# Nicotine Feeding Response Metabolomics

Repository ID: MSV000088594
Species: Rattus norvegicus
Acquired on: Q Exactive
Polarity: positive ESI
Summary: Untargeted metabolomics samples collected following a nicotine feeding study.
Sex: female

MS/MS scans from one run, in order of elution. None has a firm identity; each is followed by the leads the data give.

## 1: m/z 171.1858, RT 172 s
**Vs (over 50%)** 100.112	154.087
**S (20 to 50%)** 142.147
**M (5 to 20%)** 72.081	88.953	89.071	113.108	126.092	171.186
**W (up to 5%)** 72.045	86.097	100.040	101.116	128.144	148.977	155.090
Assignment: C10H23N2+; most likely C10H22N2 as [M+H]+. No structure assigned. Some main peaks are unassigned, so the spectrum may be mixed.

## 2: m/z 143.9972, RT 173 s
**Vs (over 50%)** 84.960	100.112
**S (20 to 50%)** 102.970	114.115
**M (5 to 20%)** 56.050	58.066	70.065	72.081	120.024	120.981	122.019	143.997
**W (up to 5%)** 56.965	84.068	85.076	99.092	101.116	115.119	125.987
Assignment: Reads as inorganic or metal-containing ion. A better scan would help confirm this.

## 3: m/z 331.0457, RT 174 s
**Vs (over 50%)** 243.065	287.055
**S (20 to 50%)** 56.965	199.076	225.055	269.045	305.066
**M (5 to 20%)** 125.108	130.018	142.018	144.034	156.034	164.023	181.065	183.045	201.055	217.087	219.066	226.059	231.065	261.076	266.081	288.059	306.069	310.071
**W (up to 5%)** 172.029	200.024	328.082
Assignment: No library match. No confident formula. Neutral losses: CO2 to 287.055. Low-mass fragments fit 125.108 C7H13N2+.
